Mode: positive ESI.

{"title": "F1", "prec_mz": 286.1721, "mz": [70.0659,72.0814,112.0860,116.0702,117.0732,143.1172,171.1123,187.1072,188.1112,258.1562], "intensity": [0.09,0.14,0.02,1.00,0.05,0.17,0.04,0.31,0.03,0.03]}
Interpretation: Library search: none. No confident formula. Fragments with one fitting formula: 116.0702 C5H10NO2+, 72.0814 C4H10N+, 70.0659 C4H8N+. Retention 0.5 min.

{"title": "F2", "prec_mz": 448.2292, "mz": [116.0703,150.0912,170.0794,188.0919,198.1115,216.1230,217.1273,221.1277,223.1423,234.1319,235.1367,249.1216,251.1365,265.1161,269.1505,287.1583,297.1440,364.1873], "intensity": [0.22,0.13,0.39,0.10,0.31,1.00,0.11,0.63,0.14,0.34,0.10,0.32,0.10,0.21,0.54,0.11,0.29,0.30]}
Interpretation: Fragment formulas: 221.1277 C12H17N2O2+, 216.1230 C10H18NO4+. Ion C19H34N3O9+, likely [M+H]+ of C19H33N3O9; structure open. Confidence 0.85. Retention 0.6 min.
Structure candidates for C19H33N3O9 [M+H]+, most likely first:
  CC(NC(=O)C(NCC(=O)C(O)C(O)C(O)CO)C(C)C)C(=O)N1CCCC1C(=O)O (in silico), p=0.18
  other, p=0.82

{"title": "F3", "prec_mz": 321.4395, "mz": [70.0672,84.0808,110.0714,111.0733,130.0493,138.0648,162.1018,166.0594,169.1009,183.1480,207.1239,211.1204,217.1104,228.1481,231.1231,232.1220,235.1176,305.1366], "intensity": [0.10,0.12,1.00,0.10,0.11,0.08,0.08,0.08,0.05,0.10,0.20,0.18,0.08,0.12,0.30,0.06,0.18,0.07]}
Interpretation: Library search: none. No confident formula. Fragments with one fitting formula: 84.0808 C5H10N+. Retention 0.7 min.

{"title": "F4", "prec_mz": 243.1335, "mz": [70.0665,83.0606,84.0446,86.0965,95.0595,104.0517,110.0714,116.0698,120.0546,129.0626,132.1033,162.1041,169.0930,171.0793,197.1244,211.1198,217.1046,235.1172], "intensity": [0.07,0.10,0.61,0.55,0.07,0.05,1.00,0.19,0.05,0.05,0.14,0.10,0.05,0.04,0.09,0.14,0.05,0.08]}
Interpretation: The ion is C11H19N2O4+. Likely class: Carboxylic acids and derivatives. A better scan would help confirm this. Confidence 0.98. Retention 0.7 min.

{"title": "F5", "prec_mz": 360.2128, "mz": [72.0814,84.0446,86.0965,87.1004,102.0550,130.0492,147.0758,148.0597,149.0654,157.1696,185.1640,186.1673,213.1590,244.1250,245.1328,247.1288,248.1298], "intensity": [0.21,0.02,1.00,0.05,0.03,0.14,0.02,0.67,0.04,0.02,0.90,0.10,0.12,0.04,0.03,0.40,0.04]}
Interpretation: Main product ions: 247.1288 C10H19N2O5+, 185.1640 C10H21N2O+, 148.0597 C5H10NO4+, 86.0965 C5H12N+. [M+H]+ of C16H29N3O6; a weak lead is Ile-Val-Glu, CCC(C)C(N)C(=O)NC(C(=O)NC(CCC(=O)O)C(=O)O)C(C)C or something close to it. Likely class: Polypeptides. Confidence 0.51. Retention 0.8 min.
Structure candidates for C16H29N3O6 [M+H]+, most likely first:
  Leu-Val-Glu, CC(C)CC(N)C(=O)NC(C(=O)NC(CCC(=O)O)C(=O)O)C(C)C, p=0.18
  Ile-Val-Glu, CCC(C)C(N)C(=O)NC(C(=O)NC(CCC(=O)O)C(=O)O)C(C)C, p=0.09
  Val-Leu-Glu, CC(C)CC(NC(=O)C(N)C(C)C)C(=O)NC(CCC(=O)O)C(=O)O, p=0.04
  other, p=0.69

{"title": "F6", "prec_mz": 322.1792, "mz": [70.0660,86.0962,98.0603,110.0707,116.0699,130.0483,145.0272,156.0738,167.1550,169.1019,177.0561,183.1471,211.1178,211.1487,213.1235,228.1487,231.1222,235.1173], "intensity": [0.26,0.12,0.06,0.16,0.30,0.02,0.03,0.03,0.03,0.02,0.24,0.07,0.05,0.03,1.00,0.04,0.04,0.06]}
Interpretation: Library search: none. No confident formula. Fragments with one fitting formula: 116.0699 C5H10NO2+, 98.0603 C5H8NO+, 86.0962 C5H12N+. Retention 0.9 min.

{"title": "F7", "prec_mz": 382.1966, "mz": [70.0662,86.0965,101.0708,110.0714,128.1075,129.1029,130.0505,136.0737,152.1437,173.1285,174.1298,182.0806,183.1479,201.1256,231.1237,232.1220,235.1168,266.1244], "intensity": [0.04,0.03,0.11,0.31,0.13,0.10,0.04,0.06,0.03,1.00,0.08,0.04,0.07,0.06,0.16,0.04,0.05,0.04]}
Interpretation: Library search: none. Tentative formulas, best first: C18H28N3O6+ (score 0.12, explains 76%). Fragments with one fitting formula: 128.1075 C7H14NO+, 101.0708 C4H9N2O+. Retention 1.1 min.

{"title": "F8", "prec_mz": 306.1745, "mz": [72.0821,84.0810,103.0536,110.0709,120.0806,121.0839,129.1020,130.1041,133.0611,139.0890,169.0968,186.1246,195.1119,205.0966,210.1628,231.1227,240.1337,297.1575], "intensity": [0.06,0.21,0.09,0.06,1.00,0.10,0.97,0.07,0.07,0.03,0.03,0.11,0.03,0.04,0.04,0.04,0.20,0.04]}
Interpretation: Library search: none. No confident formula. Fragments with one fitting formula: 120.0806 C8H10N+, 103.0536 C8H7+, 84.0810 C5H10N+. Often a marker: 120.0806 (phenylalanine immonium), 84.0810 (lysine or pipecolate immonium); isomers are possible. Retention 1.1 min.

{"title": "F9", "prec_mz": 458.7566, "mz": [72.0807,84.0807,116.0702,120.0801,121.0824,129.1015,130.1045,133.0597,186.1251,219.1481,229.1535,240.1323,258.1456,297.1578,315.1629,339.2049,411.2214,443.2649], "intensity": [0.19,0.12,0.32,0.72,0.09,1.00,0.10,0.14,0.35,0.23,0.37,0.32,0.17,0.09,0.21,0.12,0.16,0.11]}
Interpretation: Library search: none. No confident formula. Fragments with one fitting formula: 120.0801 C8H10N+, 116.0702 C5H10NO2+, 84.0807 C5H10N+, 72.0807 C4H10N+. Often a marker: 120.0801 (phenylalanine immonium); isomers are possible. Retention 1.1 min.

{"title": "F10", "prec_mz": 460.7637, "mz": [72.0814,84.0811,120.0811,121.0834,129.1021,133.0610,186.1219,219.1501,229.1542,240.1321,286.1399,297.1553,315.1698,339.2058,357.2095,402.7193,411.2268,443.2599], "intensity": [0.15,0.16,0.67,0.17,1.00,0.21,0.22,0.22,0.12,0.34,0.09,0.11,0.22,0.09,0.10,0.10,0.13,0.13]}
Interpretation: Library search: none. No confident formula. Fragments with one fitting formula: 129.1021 C6H13N2O+, 120.0811 C8H10N+, 84.0811 C5H10N+, 72.0814 C4H10N+. Often a marker: 120.0811 (phenylalanine immonium), 84.0811 (lysine or pipecolate immonium); isomers are possible. Retention 1.2 min.

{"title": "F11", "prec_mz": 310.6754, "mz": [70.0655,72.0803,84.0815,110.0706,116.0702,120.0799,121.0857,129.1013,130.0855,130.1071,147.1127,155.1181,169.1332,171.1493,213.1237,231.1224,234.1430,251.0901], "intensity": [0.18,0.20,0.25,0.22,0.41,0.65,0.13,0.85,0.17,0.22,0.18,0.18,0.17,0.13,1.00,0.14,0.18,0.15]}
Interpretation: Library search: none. No confident formula. Fragments with one fitting formula: 110.0706 C5H8N3+, 84.0815 C5H10N+, 72.0803 C4H10N+, 70.0655 C4H8N+. Often a marker: 110.0706 (histidine immonium), 84.0815 (lysine or pipecolate immonium), 70.0655 (proline immonium); isomers are possible. Retention 1.2 min.

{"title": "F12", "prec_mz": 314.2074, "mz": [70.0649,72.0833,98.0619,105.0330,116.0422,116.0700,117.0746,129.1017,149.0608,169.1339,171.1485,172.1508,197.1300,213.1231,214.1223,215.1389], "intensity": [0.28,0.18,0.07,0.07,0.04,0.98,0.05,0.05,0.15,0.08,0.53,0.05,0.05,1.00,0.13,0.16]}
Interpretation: [M+H]+ of C15H27N3O4; a weak lead is Val-Val-Pro, CC(C)C(N)C(=O)NC(C(=O)N1CCCC1C(=O)O)C(C)C or something close to it. Likely class: Carboxylic acids and derivatives. Confidence 0.57. Retention 1.2 min.
Structure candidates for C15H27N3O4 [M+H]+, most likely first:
  Val-Val-Pro, CC(C)C(N)C(=O)NC(C(=O)N1CCCC1C(=O)O)C(C)C, p=0.57
  other, p=0.43

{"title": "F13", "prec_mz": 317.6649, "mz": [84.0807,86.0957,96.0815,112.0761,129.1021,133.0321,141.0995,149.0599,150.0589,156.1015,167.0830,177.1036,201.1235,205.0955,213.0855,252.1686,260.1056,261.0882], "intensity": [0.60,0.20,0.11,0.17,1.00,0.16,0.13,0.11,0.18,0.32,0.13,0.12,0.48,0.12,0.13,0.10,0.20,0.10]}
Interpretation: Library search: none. No confident formula. Fragments with one fitting formula: 112.0761 C6H10NO+, 96.0815 C6H10N+, 86.0957 C5H12N+, 84.0807 C5H10N+. Often a marker: 86.0957 (leucine or isoleucine immonium), 84.0807 (lysine or pipecolate immonium); isomers are possible. Retention 1.4 min.

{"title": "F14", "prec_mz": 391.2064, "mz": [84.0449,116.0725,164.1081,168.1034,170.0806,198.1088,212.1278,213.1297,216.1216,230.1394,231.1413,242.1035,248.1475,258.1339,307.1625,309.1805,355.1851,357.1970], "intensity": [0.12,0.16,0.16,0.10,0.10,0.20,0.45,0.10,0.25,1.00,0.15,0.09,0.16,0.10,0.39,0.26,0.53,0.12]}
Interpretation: Peaks explained: 355.1851 C17H27N2O6+, 307.1625 C16H23N2O4+, 230.1394 C11H20NO4+, 212.1278 C11H18NO3+. Ion C17H31N2O8+, likely [M+H]+ of C17H30N2O8; structure open. Likely class: Carboxylic acids and derivatives. Confidence 0.90. Retention 1.4 min.
Structure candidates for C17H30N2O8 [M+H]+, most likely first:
  CC(C)CC(NCC(=O)C(O)C(O)C(O)CO)C(=O)N1CCCC1C(=O)O (in silico), p=0.17
  CCC(C)C(NCC(=O)C(O)C(O)C(O)CO)C(=O)N1CCCC1C(=O)O (in silico), p=0.03
  other, p=0.80

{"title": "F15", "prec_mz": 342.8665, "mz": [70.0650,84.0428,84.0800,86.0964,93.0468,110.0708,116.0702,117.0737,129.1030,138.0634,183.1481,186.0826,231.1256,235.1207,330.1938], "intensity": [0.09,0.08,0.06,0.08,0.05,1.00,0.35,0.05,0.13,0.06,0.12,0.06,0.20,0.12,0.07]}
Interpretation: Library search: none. No confident formula. Fragments with one fitting formula: 116.0702 C5H10NO2+, 86.0964 C5H12N+, 84.0800 C5H10N+, 70.0650 C4H8N+. Retention 1.6 min.

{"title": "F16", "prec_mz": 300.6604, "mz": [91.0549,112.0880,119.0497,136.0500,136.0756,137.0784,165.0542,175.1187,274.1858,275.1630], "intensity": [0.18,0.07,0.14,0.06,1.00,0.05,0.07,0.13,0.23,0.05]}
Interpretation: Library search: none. No confident formula. Fragments with one fitting formula: 91.0549 C7H7+. Often a marker: 91.0549 (benzyl or tropylium); isomers are possible. Retention 1.6 min.

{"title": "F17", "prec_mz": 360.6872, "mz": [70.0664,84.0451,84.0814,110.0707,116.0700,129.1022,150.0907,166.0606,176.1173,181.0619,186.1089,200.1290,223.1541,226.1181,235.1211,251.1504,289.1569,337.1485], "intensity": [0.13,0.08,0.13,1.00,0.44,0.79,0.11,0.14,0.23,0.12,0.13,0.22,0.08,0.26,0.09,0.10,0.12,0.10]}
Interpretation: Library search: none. No confident formula. Fragments with one fitting formula: 129.1022 C6H13N2O+, 116.0700 C5H10NO2+, 110.0707 C5H8N3+, 84.0814 C5H10N+, 84.0451 C4H6NO+. Often a marker: 110.0707 (histidine immonium); isomers are possible. Retention 1.7 min.

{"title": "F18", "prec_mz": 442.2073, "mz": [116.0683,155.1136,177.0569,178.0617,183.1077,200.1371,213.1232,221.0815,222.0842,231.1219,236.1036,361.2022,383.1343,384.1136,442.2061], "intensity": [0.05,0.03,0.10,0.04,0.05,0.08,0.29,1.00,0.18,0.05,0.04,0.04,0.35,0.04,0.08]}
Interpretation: Fragment formulas: 383.1343 C18H23O9+, 221.0815 C12H13O4+. Ion C21H32NO9+, likely [M]+ of C21H32NO9; structure open. Confidence 0.89. Retention 1.8 min.
Structure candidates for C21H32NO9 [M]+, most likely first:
  COc1cc(C=CC(=O)OCC[N+](C)(C)C)ccc1OC1OC(CO)C(O)C(O)C1O (in silico), p=0.19
  other, p=0.81

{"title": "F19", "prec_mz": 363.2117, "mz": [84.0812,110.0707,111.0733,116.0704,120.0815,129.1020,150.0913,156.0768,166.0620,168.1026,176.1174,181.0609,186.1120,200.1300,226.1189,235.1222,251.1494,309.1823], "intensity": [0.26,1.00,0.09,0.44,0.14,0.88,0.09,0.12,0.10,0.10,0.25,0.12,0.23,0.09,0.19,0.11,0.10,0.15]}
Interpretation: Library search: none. No confident formula. Fragments with one fitting formula: 150.0913 C9H12NO+, 116.0704 C5H10NO2+, 110.0707 C5H8N3+, 84.0812 C5H10N+. Often a marker: 110.0707 (histidine immonium), 84.0812 (lysine or pipecolate immonium); isomers are possible. Retention 1.8 min.

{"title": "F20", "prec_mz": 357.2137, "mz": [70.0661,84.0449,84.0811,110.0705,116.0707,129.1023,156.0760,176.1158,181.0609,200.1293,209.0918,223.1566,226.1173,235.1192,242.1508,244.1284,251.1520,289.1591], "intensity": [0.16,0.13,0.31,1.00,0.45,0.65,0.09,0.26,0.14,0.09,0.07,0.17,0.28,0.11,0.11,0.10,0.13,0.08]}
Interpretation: Peaks explained: 129.1023 C6H13N2O+, 116.0707 C5H10NO2+, 110.0705 C5H8N3+, 84.0811 C5H10N+. Ion C16H29N4O5+, likely [M+H]+ of C16H28N4O5; structure open. Confidence 0.84. Retention 1.8 min.

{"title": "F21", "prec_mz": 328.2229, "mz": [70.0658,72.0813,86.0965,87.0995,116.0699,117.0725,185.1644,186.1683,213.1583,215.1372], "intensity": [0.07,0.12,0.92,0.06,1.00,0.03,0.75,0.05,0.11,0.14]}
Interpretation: Assigned ions: 215.1372 C10H19N2O3+, 213.1583 C11H21N2O2+, 185.1644 C10H21N2O+, 116.0699 C5H10NO2+, 86.0965 C5H12N+, 72.0813 C4H10N+. [M+H]+ of C16H29N3O4; a weak lead is Leu-Val-Pro, CC(C)CC(N)C(=O)NC(C(=O)N1CCCC1C(=O)O)C(C)C or something close to it. Likely class: Carboxylic acids and derivatives. Confidence 0.52. Retention 2.3 min.
Structure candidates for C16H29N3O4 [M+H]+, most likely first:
  Ile-Val-Pro, CCC(C)C(N)C(=O)NC(C(=O)N1CCCC1C(=O)O)C(C)C, p=0.10
  Val-Ile-Pro, CCC(C)C(NC(=O)C(N)C(C)C)C(=O)N1CCCC1C(=O)O, p=0.08
  Leu-Val-Pro, CC(C)CC(N)C(=O)NC(C(=O)N1CCCC1C(=O)O)C(C)C, p=0.06
  Val-Leu-Pro, CC(C)CC(NC(=O)C(N)C(C)C)C(=O)N1CCCC1C(=O)O, p=0.04
  other, p=0.72

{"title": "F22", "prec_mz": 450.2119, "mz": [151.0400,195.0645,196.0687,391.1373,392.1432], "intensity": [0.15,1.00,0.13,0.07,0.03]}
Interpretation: Assigned ions: 391.1373 C20H23O8+, 195.0645 C10H11O4+. Ion C23H32NO8+, likely [M]+ of C23H32NO8; structure open. Likely class: Benzene and substituted derivatives. Confidence 0.85. Retention 2.3 min.
Structure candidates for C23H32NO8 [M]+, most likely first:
  COc1cc(C(O)C(CO)Oc2ccc(C(=O)OCC[N+](C)(C)C)cc2OC)ccc1O (in silico), p=0.20
  other, p=0.80

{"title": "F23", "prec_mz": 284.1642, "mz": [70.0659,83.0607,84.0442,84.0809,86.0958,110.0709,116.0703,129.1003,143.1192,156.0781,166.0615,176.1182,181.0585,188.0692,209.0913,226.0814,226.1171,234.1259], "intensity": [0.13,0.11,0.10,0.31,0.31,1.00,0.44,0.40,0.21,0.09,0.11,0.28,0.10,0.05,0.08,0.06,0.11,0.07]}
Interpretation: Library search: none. No confident formula. Fragments with one fitting formula: 86.0958 C5H12N+, 84.0809 C5H10N+, 84.0442 C4H6NO+, 83.0607 C4H7N2+, 70.0659 C4H8N+. Often a marker: 86.0958 (leucine or isoleucine immonium), 84.0809 (lysine or pipecolate immonium); isomers are possible. Retention 2.5 min.

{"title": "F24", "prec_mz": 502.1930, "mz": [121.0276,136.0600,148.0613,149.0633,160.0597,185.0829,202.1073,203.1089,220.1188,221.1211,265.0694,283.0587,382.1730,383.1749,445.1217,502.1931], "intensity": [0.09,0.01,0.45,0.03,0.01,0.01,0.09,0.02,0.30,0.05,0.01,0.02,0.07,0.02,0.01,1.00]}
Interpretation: Fragment formulas: 283.0587 C16H11O5+, 220.1188 C10H14N5O+, 148.0613 C6H6N5+, 121.0276 C7H5O2+. Tentative composition C23H28N5O8+. Confidence 0.51. Retention 2.8 min.

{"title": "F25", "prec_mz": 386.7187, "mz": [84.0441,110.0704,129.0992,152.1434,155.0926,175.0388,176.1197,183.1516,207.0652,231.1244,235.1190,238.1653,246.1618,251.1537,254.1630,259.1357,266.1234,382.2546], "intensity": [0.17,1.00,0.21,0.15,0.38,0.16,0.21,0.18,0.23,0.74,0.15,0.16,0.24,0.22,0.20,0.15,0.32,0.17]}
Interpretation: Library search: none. No confident formula. Fragments with one fitting formula: 152.1434 C10H18N+, 110.0704 C5H8N3+, 84.0441 C4H6NO+. Often a marker: 110.0704 (histidine immonium), 84.0441 (glutamate or glutamine fragment); isomers are possible. Retention 2.9 min.

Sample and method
Source given for the study: food fermentation metagenome
Acquired on: maXis
Preparation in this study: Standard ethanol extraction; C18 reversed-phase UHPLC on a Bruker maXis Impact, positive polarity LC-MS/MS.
Material: cheddar cheese
Food category: Cheese_cow_hard
Extract: ethanol
Method: C18 RP-UHPLC, positive, maXis Impact
Dataset: GFOP - Food - Plate7 cheese
